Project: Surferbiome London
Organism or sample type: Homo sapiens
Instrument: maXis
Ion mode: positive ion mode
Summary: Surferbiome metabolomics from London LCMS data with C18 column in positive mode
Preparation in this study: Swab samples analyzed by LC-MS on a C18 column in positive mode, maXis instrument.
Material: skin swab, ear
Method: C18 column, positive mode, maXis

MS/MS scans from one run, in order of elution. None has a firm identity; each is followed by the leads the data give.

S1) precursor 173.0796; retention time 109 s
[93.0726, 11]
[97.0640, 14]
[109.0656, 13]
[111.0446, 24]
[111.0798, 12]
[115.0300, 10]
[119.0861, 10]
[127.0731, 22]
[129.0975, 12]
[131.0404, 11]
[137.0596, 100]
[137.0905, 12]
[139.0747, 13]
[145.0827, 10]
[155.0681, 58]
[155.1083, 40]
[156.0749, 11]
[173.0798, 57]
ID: Mass differences fit H2O to 155.0681, CH2O2 to 127.0731. Small ions: 111.0446 C6H7O2+. No formula scored well. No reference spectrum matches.

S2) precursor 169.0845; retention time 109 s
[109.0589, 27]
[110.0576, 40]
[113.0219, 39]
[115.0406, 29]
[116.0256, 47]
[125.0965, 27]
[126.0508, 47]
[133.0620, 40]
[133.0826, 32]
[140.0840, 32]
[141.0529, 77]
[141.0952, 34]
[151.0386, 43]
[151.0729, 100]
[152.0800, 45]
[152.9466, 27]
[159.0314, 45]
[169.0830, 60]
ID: Mass differences fit H2O to 151.0729, C2H4 to 141.0529, 2 H2O to 133.0620, C4H8 to 113.0219. Small ions: 125.0965 C8H13O+. No formula scored well. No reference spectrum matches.

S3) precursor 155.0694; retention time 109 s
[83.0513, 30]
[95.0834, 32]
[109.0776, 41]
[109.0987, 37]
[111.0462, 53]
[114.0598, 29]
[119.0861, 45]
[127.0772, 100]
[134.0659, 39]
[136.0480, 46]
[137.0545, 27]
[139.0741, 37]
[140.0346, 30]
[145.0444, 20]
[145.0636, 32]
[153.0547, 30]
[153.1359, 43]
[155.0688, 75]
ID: Tentative composition C8H11O3+. A better scan would help confirm this. Much of the strong signal is not assigned to this ion.

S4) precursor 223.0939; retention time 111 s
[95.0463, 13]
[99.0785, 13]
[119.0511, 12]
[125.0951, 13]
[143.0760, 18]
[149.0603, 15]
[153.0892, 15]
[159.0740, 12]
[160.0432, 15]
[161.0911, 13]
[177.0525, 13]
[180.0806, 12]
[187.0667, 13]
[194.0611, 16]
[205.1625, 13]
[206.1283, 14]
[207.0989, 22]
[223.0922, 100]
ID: Tentative composition C10H16NaO4+.

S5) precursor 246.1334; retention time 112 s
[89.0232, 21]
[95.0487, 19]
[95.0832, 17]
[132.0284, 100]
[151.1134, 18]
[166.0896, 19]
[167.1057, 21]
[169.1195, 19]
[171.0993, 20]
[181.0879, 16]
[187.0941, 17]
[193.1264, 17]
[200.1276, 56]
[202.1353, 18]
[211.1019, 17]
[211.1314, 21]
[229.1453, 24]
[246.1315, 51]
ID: C11H20NO5+; most likely C11H19NO5 as [M+H]+. No structure assigned.

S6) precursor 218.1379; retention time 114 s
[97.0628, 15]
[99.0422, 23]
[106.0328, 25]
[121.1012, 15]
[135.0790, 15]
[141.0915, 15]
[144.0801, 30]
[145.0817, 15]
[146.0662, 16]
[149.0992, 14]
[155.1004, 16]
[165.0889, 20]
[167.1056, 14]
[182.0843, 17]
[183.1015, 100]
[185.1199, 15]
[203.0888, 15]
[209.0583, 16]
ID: Tentative composition C10H20NO4+. Much of the strong signal is not assigned to this ion.

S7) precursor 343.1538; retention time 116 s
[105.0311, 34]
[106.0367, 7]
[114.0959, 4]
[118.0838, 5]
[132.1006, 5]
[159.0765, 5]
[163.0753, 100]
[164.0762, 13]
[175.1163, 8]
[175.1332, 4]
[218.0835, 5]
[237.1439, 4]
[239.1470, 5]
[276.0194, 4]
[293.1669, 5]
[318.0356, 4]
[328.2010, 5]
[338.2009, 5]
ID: Tentatively Di(propylene glycol) dibenzoate, CC(COCC(C)OC(=O)c1ccccc1)OC(=O)c1ccccc1 (C20H22O5, [M+H]+). Likely class: Benzene and substituted derivatives. (p = 0.52).
Candidates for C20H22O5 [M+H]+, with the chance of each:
Di(propylene glycol) dibenzoate, CC(COCC(C)OC(=O)c1ccccc1)OC(=O)c1ccccc1, p=52%
2-(2-benzoyloxypropoxy)propyl benzoate, CC(COC(=O)c1ccccc1)OCC(C)OC(=O)c1ccccc1, p=10%
3-(3-benzoyloxypropoxy)propyl benzoate, O=C(OCCCOCCCOC(=O)c1ccccc1)c1ccccc1, p=5%
none of these, p=33%
Peak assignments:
163.0753: C10H11O2+

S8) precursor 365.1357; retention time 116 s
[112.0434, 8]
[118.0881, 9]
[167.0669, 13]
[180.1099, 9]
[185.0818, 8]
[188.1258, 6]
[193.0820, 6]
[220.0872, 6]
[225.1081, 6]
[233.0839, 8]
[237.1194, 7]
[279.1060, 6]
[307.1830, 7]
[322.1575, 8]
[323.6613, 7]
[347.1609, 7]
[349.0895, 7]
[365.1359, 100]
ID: Composition C20H22NaO5+; not identified further. This ion alone may not settle the call.

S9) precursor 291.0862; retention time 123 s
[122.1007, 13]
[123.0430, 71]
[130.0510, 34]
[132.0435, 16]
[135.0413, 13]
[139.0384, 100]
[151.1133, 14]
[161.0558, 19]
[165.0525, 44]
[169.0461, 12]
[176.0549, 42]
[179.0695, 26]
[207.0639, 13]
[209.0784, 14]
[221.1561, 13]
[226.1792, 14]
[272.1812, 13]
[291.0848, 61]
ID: [M+H]+ of C15H14O6; a weak lead is epicatechin, Oc1cc(O)c2c(c1)OC(c1ccc(O)c(O)c1)C(O)C2 or something close to it. Much of the strong signal is not assigned to this ion.

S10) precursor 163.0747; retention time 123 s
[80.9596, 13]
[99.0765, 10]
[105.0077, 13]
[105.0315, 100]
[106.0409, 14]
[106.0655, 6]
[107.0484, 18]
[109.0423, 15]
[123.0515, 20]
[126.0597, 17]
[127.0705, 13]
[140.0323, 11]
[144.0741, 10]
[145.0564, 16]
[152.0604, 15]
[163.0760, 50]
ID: Tentative composition C10H11O2+. A better scan would help confirm this. Much of the strong signal is not assigned to this ion.

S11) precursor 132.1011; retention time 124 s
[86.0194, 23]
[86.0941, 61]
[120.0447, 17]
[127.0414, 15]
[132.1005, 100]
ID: Composition C6H14NO2+; not identified further. A better scan would help confirm this.

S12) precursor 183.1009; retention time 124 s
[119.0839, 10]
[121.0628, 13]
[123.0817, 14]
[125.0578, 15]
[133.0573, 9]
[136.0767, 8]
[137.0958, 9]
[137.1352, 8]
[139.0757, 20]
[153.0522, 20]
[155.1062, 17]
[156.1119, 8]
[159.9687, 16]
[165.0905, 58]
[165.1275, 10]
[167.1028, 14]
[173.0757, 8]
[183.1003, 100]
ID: Tentative composition C10H15O3+.

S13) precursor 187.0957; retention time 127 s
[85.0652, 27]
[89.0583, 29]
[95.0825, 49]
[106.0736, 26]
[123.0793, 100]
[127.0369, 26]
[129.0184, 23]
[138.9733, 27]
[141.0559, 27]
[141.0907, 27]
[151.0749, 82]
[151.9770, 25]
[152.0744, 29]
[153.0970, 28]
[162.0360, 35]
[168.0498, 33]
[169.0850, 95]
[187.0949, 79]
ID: Composition C9H15O4+; not identified further. A better scan would help confirm this.

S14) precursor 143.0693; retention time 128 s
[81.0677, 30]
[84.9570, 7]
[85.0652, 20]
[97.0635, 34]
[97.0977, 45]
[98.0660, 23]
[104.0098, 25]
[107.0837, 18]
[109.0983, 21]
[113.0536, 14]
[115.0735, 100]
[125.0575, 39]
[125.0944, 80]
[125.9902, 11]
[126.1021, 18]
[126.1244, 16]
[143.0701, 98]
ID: Mass differences fit H2O to 125.0575, CO to 115.0735, CH2O2 to 97.0635. Small ions: 85.0652 C5H9O+. No formula scored well. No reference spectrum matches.

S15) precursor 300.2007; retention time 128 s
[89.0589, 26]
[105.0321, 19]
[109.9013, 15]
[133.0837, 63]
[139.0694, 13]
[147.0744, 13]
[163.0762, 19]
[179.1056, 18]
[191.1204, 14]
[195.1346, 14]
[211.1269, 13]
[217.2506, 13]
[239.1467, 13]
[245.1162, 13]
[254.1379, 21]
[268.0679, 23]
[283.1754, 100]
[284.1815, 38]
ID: Tentative composition C12H30NO7+. A better scan would help confirm this. Much of the strong signal is not assigned to this ion.

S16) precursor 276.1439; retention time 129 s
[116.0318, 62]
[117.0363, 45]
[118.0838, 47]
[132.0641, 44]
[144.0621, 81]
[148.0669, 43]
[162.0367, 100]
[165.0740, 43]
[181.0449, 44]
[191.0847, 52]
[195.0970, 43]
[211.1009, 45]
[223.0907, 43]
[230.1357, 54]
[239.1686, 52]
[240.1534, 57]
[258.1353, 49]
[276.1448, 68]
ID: Tentative composition C12H22NO6+. This spectrum alone may not be enough to confirm it. Much of the strong signal is not assigned to this ion.

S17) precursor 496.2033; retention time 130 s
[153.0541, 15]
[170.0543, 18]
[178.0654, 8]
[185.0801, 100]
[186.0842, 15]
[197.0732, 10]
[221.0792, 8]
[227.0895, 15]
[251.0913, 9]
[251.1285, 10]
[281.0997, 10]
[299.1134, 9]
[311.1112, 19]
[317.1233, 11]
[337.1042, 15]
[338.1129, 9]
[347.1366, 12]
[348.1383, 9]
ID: [M+NH4]+ of C20H30O13; a weak lead is Kelampayoside A, COc1cc(OC2OC(COC3OCC(O)(CO)C3O)C(O)C(O)C2O)cc(OC)c1OC or something close to it. (p = 0.58).
Candidates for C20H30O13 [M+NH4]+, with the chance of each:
COc1cc(OC2OC(COC3OCC(O)C(O)C3O)C(O)C(O)C2O)cc(OC)c1OC, p=10%
COc1cc(OC2OC(COC3OC(CO)C(O)C3O)C(O)C(O)C2O)cc(OC)c1OC, p=8%
Kelampayoside A, COc1cc(OC2OC(COC3OCC(O)(CO)C3O)C(O)C(O)C2O)cc(OC)c1OC, p=3%
none of these, p=79%
Peak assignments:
153.0541: C8H9O3+
178.0654: C13H8N+
185.0801: C9H13O4+
221.0792: C12H13O4+
227.0895: C11H15O5+
251.0913: C13H15O5+
251.1285: C17H17NO+•
317.1233: C14H21O8+
347.1366: C18H21NO6+•

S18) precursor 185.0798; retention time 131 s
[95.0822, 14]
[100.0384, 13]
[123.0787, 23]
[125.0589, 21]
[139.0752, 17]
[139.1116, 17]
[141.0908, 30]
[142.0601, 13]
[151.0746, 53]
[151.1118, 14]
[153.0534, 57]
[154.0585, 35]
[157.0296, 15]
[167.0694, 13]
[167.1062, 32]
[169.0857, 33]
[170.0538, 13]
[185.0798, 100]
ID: Composition C9H13O4+; not identified further. A better scan would help confirm this.

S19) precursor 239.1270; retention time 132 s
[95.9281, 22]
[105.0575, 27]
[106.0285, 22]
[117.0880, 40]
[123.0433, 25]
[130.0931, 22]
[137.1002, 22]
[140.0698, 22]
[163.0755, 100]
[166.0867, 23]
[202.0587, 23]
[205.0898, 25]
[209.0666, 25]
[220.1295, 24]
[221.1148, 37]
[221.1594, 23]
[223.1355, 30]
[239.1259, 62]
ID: Tentative composition C13H19O4+. A better scan would help confirm this. Much of the strong signal is not assigned to this ion.

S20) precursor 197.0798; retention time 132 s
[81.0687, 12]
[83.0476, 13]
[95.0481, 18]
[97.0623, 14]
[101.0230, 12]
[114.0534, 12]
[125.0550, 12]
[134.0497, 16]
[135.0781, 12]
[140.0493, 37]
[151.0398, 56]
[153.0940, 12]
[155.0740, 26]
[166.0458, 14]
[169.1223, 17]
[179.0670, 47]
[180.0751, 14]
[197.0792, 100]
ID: Tentative composition C10H13O4+. A better scan would help confirm this.

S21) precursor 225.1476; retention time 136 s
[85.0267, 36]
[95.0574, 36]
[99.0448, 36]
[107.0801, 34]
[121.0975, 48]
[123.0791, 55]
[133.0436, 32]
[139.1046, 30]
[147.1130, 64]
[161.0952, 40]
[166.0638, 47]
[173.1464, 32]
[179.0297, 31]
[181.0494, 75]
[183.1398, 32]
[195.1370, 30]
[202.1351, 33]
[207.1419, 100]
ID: Mass differences fit CH2O to 195.1370. No formula scored well. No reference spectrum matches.

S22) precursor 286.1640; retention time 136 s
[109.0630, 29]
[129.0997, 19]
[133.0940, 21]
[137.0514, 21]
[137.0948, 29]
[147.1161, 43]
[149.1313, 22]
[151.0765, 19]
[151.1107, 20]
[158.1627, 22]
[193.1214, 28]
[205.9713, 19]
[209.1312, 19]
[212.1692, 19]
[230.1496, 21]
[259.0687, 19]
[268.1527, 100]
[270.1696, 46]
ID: Mass differences fit H2O to 268.1527. Candidate ion formulas, none certain: C14H24NO5+ 0.81. Top candidate: [M+H]+ of C14H23NO5. Assuming C14H24NO5+: fragments: 268.1527 C14H22NO4+, 193.1214 C12H17O2+, 151.1107 C10H15O+, 149.1313 C11H17+, 147.1161 C11H15+, 137.0948 C9H13O+. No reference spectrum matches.

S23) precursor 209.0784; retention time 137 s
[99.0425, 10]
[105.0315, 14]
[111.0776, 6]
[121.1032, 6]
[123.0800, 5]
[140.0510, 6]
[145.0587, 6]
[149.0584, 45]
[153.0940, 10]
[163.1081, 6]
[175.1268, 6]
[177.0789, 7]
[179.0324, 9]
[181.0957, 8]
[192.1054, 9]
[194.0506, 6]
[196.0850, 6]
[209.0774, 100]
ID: Tentative composition C9H14NaO4+.

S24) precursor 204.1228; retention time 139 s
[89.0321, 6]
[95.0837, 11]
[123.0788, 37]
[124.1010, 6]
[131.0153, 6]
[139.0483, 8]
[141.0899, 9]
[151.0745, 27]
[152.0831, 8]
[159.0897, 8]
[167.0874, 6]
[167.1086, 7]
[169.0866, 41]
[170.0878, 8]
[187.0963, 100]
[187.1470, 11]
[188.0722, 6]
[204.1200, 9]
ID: C9H18NO4+; most likely C9H14O4 as [M+NH4]+. No structure assigned. A better scan would help confirm this. (p = 0.92).
Peak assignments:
141.0899: C8H13O2+
151.0745: C9H11O2+
187.0963: C9H15O4+
204.1200: C9H18NO4+ precursor

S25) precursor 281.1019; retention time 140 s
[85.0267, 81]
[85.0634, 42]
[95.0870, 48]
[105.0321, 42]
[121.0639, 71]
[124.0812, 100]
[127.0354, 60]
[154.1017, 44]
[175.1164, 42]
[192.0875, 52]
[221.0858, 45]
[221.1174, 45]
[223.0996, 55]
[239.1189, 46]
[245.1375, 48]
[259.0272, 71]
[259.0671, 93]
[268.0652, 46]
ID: Tentative composition C14H17O6+. A better scan would help confirm this. Much of the strong signal is not assigned to this ion.
